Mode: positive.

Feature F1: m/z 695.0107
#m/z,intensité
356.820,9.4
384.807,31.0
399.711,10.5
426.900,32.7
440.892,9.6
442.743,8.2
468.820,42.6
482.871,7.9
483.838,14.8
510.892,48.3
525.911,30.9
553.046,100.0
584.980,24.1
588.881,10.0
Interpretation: Reads as inorganic or metal-containing ion. Confidence 0.65. Eluted at 41.8 min.

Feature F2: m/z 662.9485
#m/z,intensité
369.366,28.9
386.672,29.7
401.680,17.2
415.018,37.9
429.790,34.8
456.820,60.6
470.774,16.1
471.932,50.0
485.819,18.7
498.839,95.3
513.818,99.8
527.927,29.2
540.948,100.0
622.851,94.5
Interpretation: Reads as inorganic or metal-containing ion. Confidence 0.65. Eluted at 41.8 min.

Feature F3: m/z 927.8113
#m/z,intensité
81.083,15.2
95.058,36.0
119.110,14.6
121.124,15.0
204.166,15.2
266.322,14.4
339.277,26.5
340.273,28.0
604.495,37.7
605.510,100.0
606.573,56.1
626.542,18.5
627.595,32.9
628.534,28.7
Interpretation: Tentative composition C58H107N2O6+. This ion alone may not settle the call. Eluted at 41.8 min.

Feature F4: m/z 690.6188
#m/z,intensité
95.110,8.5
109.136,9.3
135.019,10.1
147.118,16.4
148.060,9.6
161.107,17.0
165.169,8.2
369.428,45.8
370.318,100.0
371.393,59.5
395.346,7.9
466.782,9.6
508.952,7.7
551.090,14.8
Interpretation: Ion formula C47H80NO2+; adduct and structure open. This scan alone may not settle the call. Some main peaks are unassigned, so the spectrum may be mixed. Eluted at 41.8 min.

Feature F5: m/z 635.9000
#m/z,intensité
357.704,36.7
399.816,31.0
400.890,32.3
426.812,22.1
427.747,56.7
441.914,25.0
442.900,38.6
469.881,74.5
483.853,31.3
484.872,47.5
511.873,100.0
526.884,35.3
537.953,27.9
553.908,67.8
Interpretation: Reads as inorganic or metal-containing ion. Confidence 0.65. Eluted at 41.8 min.

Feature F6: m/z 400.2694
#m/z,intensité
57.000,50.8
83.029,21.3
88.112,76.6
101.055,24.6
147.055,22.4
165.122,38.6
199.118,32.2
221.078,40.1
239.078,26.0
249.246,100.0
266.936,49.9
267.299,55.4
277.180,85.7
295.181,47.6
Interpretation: Unknown. Eluted at 41.8 min.

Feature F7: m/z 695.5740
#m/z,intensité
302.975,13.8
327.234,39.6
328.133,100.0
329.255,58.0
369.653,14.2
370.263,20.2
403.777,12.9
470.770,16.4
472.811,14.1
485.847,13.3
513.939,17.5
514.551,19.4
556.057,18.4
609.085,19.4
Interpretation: Tentative composition C47H76NaO2+. This ion alone may not settle the call. Some main peaks are unassigned, so the spectrum may be mixed. Eluted at 41.8 min.

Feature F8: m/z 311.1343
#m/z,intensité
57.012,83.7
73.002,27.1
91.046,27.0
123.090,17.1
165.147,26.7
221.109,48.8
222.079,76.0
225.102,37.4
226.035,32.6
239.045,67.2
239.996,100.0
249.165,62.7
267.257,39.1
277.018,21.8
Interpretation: Reads as siloxane background ion. This scan alone may not settle the call. Confidence 0.93. Eluted at 41.8 min.

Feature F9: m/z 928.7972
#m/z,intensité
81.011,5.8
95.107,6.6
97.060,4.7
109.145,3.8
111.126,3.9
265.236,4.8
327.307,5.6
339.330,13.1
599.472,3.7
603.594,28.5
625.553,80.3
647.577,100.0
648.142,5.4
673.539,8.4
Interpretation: Tentative composition C58H106NO7+. Eluted at 41.8 min.

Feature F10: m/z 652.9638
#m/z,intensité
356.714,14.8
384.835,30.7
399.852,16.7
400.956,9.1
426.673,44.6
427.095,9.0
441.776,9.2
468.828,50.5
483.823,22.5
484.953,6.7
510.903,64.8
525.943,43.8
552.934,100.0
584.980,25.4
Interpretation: Reads as inorganic or metal-containing ion. Confidence 0.65. Eluted at 41.8 min.

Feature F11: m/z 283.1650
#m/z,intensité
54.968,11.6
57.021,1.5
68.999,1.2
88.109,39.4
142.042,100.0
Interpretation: Tentative composition C14H23N2O4+. This scan alone may not settle the call. Eluted at 41.8 min.

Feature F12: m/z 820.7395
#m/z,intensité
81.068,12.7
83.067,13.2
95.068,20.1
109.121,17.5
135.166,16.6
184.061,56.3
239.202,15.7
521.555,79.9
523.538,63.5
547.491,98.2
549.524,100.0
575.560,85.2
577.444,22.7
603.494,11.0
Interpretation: Fragments: 549.524 C36H69O3+, 547.491 C32H67O6+. Tentative composition C51H98NO6+. Eluted at 41.8 min.

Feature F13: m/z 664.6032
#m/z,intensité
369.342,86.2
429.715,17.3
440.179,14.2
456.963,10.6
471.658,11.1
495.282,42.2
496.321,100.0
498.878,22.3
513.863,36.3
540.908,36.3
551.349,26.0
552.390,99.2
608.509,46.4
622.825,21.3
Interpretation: Tentative composition C45H78NO2+. This scan alone may not settle the call. Some main peaks are unassigned, so the spectrum may be mixed. Eluted at 41.8 min.

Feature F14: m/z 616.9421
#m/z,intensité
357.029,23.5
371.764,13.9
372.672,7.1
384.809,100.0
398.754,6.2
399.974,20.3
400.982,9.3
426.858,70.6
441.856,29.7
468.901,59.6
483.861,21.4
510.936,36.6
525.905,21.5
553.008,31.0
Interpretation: Reads as inorganic or metal-containing ion. Confidence 0.65. Eluted at 41.8 min.

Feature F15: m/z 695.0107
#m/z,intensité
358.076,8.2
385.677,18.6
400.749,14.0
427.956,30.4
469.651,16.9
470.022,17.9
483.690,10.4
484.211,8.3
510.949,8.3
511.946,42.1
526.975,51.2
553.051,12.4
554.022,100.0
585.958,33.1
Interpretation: Reads as inorganic or metal-containing ion. Confidence 0.65. Eluted at 41.8 min.

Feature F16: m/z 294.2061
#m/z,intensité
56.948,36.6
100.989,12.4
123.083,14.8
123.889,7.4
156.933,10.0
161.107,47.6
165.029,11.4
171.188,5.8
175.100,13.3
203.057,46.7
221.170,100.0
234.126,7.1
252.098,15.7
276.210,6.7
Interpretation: Tentative composition C17H28NO3+. Some main peaks are unassigned, so the spectrum may be mixed. Eluted at 41.8 min.

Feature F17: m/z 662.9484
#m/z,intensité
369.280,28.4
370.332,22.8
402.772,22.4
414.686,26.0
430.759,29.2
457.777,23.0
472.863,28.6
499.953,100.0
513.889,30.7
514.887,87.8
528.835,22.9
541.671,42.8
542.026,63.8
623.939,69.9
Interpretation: Reads as inorganic or metal-containing ion. Confidence 0.65. Eluted at 41.8 min.

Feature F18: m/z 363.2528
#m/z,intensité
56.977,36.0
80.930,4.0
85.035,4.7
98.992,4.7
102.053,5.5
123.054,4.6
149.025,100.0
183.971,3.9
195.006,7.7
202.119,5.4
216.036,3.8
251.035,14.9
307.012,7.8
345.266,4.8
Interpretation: Tentative composition C22H35O4+. Some main peaks are unassigned, so the spectrum may be mixed. Eluted at 41.8 min.

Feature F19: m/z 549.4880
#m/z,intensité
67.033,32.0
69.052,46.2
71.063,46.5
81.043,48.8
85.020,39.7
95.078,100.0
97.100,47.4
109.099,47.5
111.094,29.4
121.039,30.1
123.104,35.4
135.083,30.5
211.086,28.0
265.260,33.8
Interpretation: Ion formula C35H65O4+; adduct and structure open. This scan alone may not settle the call. Eluted at 41.8 min.

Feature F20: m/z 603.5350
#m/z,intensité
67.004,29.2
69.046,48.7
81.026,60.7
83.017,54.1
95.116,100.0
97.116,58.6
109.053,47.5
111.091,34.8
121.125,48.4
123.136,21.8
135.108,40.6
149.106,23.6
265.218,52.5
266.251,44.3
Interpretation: Tentative composition C39H71O4+. This scan alone may not settle the call. Some main peaks are unassigned, so the spectrum may be mixed. Eluted at 41.8 min.

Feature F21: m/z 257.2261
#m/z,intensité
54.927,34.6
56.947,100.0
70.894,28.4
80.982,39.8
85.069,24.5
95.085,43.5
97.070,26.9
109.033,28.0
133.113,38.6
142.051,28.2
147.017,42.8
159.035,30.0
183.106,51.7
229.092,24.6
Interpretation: No confident match or formula. Eluted at 41.8 min.

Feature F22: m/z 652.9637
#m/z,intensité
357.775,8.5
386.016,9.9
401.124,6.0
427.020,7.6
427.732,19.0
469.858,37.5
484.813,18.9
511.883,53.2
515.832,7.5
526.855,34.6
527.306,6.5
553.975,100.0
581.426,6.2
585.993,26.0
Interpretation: Reads as inorganic or metal-containing ion. Confidence 0.65. Eluted at 41.8 min.

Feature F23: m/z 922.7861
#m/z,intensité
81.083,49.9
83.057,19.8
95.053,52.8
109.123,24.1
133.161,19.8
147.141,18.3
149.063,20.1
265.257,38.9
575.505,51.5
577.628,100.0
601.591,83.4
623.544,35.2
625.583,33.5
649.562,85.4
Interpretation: Fragments: 601.591 C41H77O2+, 577.628 C40H81O+. Ion formula C59H104NO6+; adduct and structure open. Eluted at 41.8 min.

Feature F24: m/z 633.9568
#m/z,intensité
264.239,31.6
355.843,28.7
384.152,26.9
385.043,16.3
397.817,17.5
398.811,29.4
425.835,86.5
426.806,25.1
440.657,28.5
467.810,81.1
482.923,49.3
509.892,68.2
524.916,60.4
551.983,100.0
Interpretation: Reads as inorganic or metal-containing ion. Confidence 0.65. Eluted at 41.8 min.

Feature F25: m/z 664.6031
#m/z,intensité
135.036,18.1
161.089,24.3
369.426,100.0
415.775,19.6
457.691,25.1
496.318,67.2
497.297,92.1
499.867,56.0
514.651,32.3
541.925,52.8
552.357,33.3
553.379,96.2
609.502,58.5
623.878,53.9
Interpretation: Tentative composition C45H78NO2+. This scan alone may not settle the call. Some main peaks are unassigned, so the spectrum may be mixed. Eluted at 41.8 min.

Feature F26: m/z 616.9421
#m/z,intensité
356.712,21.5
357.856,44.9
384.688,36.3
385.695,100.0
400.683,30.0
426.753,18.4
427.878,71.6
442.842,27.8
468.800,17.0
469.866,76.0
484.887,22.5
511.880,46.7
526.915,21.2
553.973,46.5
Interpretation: Reads as inorganic or metal-containing ion. Confidence 0.65. Eluted at 41.8 min.

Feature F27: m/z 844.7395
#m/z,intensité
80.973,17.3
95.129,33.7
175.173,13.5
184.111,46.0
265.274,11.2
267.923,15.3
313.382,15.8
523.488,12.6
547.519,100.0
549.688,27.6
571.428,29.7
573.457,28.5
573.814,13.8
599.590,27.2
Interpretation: Tentative composition C53H98NO6+. Eluted at 41.8 min.

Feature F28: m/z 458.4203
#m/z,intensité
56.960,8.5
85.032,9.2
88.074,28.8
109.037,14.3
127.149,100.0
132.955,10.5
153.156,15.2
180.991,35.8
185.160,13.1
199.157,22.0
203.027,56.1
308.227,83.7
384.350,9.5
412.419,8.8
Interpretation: Tentative composition C27H56NO4+. Some main peaks are unassigned, so the spectrum may be mixed. Eluted at 41.8 min.

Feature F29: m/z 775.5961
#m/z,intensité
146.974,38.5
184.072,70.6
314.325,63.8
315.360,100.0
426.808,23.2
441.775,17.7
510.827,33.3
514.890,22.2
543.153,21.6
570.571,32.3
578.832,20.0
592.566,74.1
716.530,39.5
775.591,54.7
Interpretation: Tentative composition C42H84N2O8P+. Some main peaks are unassigned, so the spectrum may be mixed. Eluted at 41.8 min.

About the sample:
Source: Homo sapiens
Acquired on: Orbitrap Eclipse
Study design: Lipidomics of NIST SRM 1950 reference plasma was used to test a capillary LC/nanoelectrospray method on an Orbitrap Tribrid instrument. MS/MS acquisition in the Orbitrap analyzer was compared with acquisition in the quadrupole linear ion trap (QLT), each in triplicate.
Sample: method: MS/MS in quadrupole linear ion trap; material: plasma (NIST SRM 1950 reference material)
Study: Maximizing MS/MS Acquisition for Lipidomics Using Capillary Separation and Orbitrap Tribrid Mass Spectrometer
